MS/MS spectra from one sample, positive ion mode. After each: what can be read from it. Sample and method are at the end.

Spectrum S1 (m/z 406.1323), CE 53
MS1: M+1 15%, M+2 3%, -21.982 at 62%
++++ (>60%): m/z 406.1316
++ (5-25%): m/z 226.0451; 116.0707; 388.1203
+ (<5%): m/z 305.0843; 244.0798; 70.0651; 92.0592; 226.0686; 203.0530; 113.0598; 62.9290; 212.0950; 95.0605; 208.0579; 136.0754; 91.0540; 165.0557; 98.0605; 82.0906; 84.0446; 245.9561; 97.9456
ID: Mass differences fit C6H10O5 to 244.0798, C6H12O6 to 226.0686, C8H13NO5 to 203.0530. [M+Na]+ of C14H25NO11; probably Gal.beta.1-4GlcNAc, CC(=O)NC1C(O)OC(CO)C(OC2OC(CO)C(O)C(O)C2O)C1O or a near isomer. tR 775 s.
Possible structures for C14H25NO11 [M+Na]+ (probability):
Gal.beta.1-4GlcNAc, CC(=O)NC1C(O)OC(CO)C(OC2OC(CO)C(O)C(O)C2O)C1O 0.26
beta-Galp-(1->6)-GlcNAcp, CC(=O)NC1C(O)OC(COC2OC(CO)C(O)C(O)C2O)C(O)C1O 0.14
Glycan Lacto-N-biose, CC(=O)NC1C(O)OC(CO)C(O)C1OC1OC(CO)C(O)C(O)C1O 0.09
beta-Galf-(1->4)-GlcpNAc, CC(=O)NC1C(O)OC(CO)C(OC2OC(C(O)CO)C(O)C2O)C1O 0.06
CC(=O)NC1C(O)OC(COC2OC(C(O)CO)C(O)C2O)C(O)C1O 0.05
other 0.40

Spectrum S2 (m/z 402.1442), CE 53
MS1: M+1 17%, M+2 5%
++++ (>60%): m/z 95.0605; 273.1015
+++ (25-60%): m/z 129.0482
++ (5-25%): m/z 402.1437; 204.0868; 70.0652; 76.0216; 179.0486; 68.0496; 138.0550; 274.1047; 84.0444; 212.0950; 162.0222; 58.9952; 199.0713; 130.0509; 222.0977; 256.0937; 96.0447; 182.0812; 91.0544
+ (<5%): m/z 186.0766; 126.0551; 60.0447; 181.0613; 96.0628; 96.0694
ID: Mass differences fit C5H7NO3 to 273.1015. Low-mass fragments fit 138.0550 C7H8NO2+, 96.0447 C5H6NO+, 95.0605 C5H7N2+, 91.0544 C7H7+, 84.0444 C4H6NO+, 70.0652 C4H8N+, 68.0496 C4H6N+. Often a marker: 70.0652 (proline immonium); isomers are possible. Ranked ion formulas (unconfirmed): C15H24N5O6S+ (93% of fragment height). If right, neutral C15H23N5O6S, [M+H]+. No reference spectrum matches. tR 775 s.

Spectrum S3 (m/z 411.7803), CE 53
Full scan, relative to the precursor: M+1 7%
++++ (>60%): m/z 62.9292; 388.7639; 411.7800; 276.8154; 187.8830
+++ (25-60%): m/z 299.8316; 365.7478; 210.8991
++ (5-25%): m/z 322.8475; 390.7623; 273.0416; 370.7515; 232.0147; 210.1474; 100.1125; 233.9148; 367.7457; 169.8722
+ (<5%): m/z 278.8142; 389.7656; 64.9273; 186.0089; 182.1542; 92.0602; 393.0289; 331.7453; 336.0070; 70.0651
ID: Likely inorganic or metal-containing ion. tR 775 s.

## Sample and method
Acquired on: Thermo Q Exactive Orbitrap
Study design: Ovarian cancer cell lines OVCAR-5 and CaOV3 and their carboplatin-resistant derivatives were compared by untargeted metabolomics to find features of chemoresistance. Media-only controls, extraction blanks and pooled QCs were also run.
Run type: pooled QC
Method: MS/MS positive mode
This injection: material: Cultured cells; chromatography: HILIC; SeQuant ZIC-pHILIC (150 x 4.2 mm, 5 um)
Project: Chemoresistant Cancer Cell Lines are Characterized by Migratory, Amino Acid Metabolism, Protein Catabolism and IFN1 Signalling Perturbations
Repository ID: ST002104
